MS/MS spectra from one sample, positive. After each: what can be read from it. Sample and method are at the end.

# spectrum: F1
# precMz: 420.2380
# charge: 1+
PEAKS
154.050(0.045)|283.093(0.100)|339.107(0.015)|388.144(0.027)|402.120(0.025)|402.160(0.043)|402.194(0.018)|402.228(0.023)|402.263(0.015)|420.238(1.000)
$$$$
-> Tentative composition C23H34NO6+. Eluted at 11.7 min.

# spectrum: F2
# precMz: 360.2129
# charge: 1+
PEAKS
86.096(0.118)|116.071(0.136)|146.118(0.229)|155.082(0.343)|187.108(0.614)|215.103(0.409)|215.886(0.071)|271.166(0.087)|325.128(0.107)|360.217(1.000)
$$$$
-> Low-mass fragments fit 155.082 C7H11N2O2+, 146.118 C7H16NO2+, 116.071 C5H10NO2+, 86.096 C5H12N+. Tentative formulas, best first: C16H30N3O6+ (69% of fragment height). Eluted at 11.4 min.

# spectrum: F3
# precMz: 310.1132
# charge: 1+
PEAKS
103.039(1.000) <C4H7O3+>|113.023(0.188) <C5H5O3+ (C6H15NO6 lost)>|131.034(0.344) <C5H7O4+ (C6H13NO5 lost)>|149.045(0.113) <C5H9O5+ (C6H11NO4 lost)>|163.060(0.638) <C6H11O5+ (C5H9NO4 lost)>|232.096(0.118)|250.108(0.139)|278.102(0.295)|278.138(0.135)|292.118(0.323)
$$$$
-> Likely formula C11H16O9 ([M+NH4]+, ion C11H20NO9+). Eluted at 11.5 min.

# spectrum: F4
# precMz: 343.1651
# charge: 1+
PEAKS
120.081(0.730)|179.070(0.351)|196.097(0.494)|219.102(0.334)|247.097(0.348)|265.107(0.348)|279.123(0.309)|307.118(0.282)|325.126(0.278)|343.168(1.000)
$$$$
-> Probably not a sample metabolite as such: calcium adduct ion, CaC13H30NO5Na+. Eluted at 11.6 min.

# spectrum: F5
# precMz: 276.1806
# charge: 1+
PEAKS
140.071(0.098) <C7H10NO2+ (C6H16O3 lost)>|154.123(0.149) <C9H16NO+ (C4H10O4 lost)>|172.043(0.155)|184.133(0.143) <C10H18NO2+ (C3H8O3 lost)>|186.149(0.854) <C10H20NO2+ (C3H6O3 lost)>|195.102(0.101) <C11H15O3+ (C2H11NO2 lost)>|213.112(0.235) <C11H17O4+ (C2H9NO lost)>|216.069(0.148)|241.108(0.119)|276.179(1.000) <C13H26NO5+ (precursor)>
$$$$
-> Tentative composition C13H26NO5+. Eluted at 11.5 min.

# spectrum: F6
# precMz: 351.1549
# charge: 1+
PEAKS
201.091(0.181) <C13H13O2+ (C4H10N2O4 lost)>|231.102(0.176) <C14H15O3+ (C3H8N2O3 lost)>|245.117(0.210) <C15H17O3+ (C2H6N2O3 lost)>|259.133(0.188) <C16H19O3+ (CH4N2O3 lost)>|287.127(0.287)|305.136(0.242)|315.122(0.205)|319.131(0.423)|333.134(0.391)|351.155(1.000) <C17H23N2O6+ (precursor)>
$$$$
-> Tentative composition C17H23N2O6+. This spectrum alone may not be enough to confirm it. Eluted at 11.6 min.

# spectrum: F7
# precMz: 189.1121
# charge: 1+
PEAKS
71.049(0.491) <C4H7O+ (C5H10O3 lost)>|79.054(0.126) <C6H7+ (C3H10O4 lost)>|81.070(0.158) <C6H9+ (C3H8O4 lost)>|97.065(0.224) <C6H9O+ (C3H8O3 lost)>|115.075(1.000) <C6H11O2+ (C3H6O2 lost)>|125.060(0.544) <C7H9O2+ (C2H8O2 lost)>|129.091(0.087) <C7H13O2+ (C2H4O2 lost)>|131.070(0.538) <C6H11O3+ (C3H6O lost)>|157.086(0.236) <C8H13O3+ (CH4O lost)>|175.016(0.081)
$$$$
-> Likely formula C9H16O4 ([M+H]+, ion C9H17O4+). Eluted at 11.5 min.

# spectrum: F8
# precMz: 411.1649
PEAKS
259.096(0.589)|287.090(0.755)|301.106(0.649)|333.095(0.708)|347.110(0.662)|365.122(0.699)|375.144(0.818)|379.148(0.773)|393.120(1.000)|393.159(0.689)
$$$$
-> Likely formula C20H26O9 ([M+H]+, ion C20H27O9+). Eluted at 11.6 min.

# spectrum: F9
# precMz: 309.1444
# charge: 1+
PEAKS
120.081(0.421) <C8H10N+ (C7H11NO5 lost)>|180.102(0.437) <C10H14NO2+ (C5H7NO3 lost)>|193.050(0.181) <C10H9O4+ (C5H12N2O lost)>|235.060(0.705) <C12H11O5+ (C3H10N2 lost)>|245.117(0.123)|277.071(1.000)|277.119(0.169) <C14H17N2O4+ (CH4O lost)>|291.123(0.121)|292.118(0.115) <C15H18NO5+ (NH3 lost)>|309.147(0.491) <C15H21N2O5+ (precursor)>
$$$$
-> Likely formula C15H20N2O5 ([M+H]+, ion C15H21N2O5+). Eluted at 11.5 min.

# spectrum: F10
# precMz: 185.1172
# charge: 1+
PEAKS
93.070(0.324) <C7H9+ (C3H8O3 lost)>|95.049(0.176) <C6H7O+ (C4H10O2 lost)>|107.086(0.392) <C8H11+ (C2H6O3 lost)>|111.080(0.393) <C7H11O+ (C3H6O2 lost)>|125.060(0.270) <C7H9O2+ (C3H8O lost)>|125.096(0.320) <C8H13O+ (C2H4O2 lost)>|135.044(0.158)|135.081(0.638) <C9H11O+ (CH6O2 lost)>|153.055(0.265)|153.091(1.000) <C9H13O2+ (CH4O lost)>
$$$$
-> A weak lead: FA 9:2;O methyl ester, C10H16O3, [M+H]+. Eluted at 11.5 min.

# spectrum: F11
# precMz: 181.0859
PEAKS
93.070(0.206) <C7H9+ (C3H4O3 lost)>|99.044(0.208) <C5H7O2+ (C5H6O lost)>|121.065(0.243) <C8H9O+ (C2H4O2 lost)>|121.101(0.205)|123.081(0.208) <C8H11O+ (C2H2O2 lost)>|125.060(0.604) <C7H9O2+ (C3H4O lost)>|135.081(0.450) <C9H11O+ (CH2O2 lost)>|163.076(0.494) <C10H11O2+ (H2O lost)>|163.112(0.745)|181.086(1.000) <C10H13O3+ (precursor)>
$$$$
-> Likely formula C10H12O3 ([M+H]+, ion C10H13O3+). Eluted at 11.4 min.
Possible structures for C10H12O3 [M+H]+ (probability): COc1ccc(CCC(=O)O)cc1: 15%; none of these: 85%

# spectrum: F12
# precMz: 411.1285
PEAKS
287.091(0.662) <C16H15O5+ (C3H8O5 lost)>|315.122(0.677)|333.095(0.692)|347.110(0.713)|365.121(0.713)|375.142(0.673)|379.149(0.705)|393.120(1.000)|393.158(0.826)|411.132(0.698) <C19H23O10+ (precursor)>
$$$$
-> Tentative composition C19H23O10+. Eluted at 11.6 min.

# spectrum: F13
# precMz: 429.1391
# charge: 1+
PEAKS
91.057(0.479)|245.081(0.398) <C14H13O4+ (C5H12O7 lost)>|287.092(0.680) <C16H15O5+ (C3H10O6 lost)>|305.102(0.537) <C16H17O6+ (C3H8O5 lost)>|333.096(0.634)|351.107(0.460) <C17H19O8+ (C2H6O3 lost)>|359.029(1.000)|365.122(0.501)|379.101(0.475)|393.118(0.416) <C19H21O9+ (2 H2O lost)>
$$$$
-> Likely formula C19H24O11 ([M+H]+, ion C19H25O11+). Eluted at 11.5 min.

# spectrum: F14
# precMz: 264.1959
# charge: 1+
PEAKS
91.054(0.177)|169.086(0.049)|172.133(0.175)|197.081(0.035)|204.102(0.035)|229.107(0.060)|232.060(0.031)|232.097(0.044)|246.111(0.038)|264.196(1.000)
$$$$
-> Likely formula C16H26NO2 ([M]+, ion C16H26NO2+). Eluted at 11.4 min.

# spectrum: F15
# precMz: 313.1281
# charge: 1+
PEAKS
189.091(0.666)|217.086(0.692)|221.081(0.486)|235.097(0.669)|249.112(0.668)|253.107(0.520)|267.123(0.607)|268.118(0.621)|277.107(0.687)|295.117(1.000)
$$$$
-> Mass differences fit H2O to 295.117, 2 H2O to 277.107, CH2O2 to 267.123, CH2O2 + H2O to 249.112. Tentative formulas, best first: C15H21O7+ (83% of fragment height). Top candidate: [M+H]+ of C15H20O7. Under C15H21O7+: fragment formulas: 295.117 C15H19O6+, 277.107 C15H17O5+, 267.123 C14H19O5+, 253.107 C13H17O5+, 249.112 C14H17O4+, 235.097 C13H15O4+, 221.081 C12H13O4+, 217.086 C13H13O3+, 189.091 C12H13O2+. Eluted at 11.4 min.

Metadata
Listed for the study as a whole: Synechococcus, environmental samples
MS platform: Q Exactive HF
Preparation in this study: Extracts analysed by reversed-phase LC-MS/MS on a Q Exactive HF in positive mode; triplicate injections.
Method: positive mode LC-MS/MS, Q Exactive HF
Study: DOM Interlab-LCMS 2021 - Lab24
Tags: InterLab Study, DOM
